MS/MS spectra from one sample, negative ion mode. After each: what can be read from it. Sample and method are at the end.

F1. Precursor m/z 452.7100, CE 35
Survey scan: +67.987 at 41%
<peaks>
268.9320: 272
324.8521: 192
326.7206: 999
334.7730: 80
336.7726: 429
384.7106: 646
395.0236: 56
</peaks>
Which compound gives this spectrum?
Likely inorganic or metal-containing ion. Estimated probability 0.65. RT 11.6 min.

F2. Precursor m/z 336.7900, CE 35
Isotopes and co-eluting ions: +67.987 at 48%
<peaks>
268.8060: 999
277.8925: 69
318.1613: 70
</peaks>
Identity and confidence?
Likely inorganic or metal-containing ion. Estimated probability 0.65. RT 11.6 min.

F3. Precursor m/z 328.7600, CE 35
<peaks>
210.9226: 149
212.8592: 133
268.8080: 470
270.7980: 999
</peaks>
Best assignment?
Likely inorganic or metal-containing ion. Estimated probability 0.65. RT 11.5 min.

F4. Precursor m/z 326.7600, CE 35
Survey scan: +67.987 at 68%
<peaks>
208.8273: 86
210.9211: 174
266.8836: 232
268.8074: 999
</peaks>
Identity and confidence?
Likely inorganic or metal-containing ion. Estimated probability 0.65. RT 11.4 min.

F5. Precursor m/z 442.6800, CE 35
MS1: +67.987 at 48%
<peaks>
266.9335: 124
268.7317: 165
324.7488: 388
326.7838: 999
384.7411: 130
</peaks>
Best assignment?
Likely inorganic or metal-containing ion. Estimated probability 0.65. RT 11.5 min.

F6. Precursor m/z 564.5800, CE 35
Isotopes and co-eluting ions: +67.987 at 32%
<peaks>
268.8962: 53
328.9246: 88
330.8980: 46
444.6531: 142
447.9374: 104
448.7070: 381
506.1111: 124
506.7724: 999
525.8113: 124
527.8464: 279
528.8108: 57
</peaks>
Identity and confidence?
Likely inorganic or metal-containing ion. Estimated probability 0.65. RT 11.4 min.

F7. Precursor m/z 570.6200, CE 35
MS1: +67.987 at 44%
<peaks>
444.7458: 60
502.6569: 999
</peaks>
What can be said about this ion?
Likely inorganic or metal-containing ion. Estimated probability 0.65. RT 11.5 min.

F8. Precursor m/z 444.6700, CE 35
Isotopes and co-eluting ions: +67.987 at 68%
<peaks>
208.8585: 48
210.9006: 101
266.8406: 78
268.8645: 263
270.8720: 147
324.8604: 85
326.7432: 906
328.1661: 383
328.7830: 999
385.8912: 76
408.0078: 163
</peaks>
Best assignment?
Likely inorganic or metal-containing ion. Estimated probability 0.65. RT 11.5 min.

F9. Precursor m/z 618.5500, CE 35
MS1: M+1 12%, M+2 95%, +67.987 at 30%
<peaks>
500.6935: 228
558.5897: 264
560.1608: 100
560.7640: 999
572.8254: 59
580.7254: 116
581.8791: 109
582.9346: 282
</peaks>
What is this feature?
Likely inorganic or metal-containing ion. Estimated probability 0.65. RT 11.5 min.

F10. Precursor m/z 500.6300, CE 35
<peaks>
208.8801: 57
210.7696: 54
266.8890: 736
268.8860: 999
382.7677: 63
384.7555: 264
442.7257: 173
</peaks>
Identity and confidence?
Likely inorganic or metal-containing ion. Estimated probability 0.65. RT 11.5 min.

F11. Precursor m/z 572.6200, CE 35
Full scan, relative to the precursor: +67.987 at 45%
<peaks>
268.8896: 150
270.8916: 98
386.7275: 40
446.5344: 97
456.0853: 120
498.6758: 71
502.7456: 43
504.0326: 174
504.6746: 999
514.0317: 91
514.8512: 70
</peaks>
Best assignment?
Likely inorganic or metal-containing ion. Estimated probability 0.65. RT 11.5 min.

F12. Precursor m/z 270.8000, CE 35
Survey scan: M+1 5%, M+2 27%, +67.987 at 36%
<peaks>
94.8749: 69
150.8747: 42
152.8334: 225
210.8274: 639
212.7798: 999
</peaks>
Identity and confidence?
Likely inorganic or metal-containing ion. Estimated probability 0.65. RT 11.4 min.

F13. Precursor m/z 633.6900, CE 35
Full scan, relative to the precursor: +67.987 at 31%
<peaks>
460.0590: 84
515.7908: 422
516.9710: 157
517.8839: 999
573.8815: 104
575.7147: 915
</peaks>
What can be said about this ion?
Likely inorganic or metal-containing ion. Estimated probability 0.65. RT 11.6 min.

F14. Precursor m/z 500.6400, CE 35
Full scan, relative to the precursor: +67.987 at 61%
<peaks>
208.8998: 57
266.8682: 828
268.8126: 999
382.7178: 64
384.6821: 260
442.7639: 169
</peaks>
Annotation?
Likely inorganic or metal-containing ion. Estimated probability 0.65. RT 11.4 min.

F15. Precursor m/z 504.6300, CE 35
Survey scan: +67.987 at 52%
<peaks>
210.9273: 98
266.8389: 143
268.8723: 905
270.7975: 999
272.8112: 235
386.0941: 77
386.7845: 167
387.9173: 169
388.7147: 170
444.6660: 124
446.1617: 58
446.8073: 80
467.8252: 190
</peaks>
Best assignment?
Likely inorganic or metal-containing ion. Estimated probability 0.65. RT 11.4 min.

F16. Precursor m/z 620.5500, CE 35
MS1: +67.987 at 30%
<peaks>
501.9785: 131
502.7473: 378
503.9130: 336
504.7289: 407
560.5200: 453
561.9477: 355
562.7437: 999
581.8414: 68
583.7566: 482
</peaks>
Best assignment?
Likely inorganic or metal-containing ion. Estimated probability 0.65. RT 11.5 min.

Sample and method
Listed for the study as a whole: food metagenome, blank sample
MS platform: LTQ-FT (Thermo Fisher Scientific)
Sample: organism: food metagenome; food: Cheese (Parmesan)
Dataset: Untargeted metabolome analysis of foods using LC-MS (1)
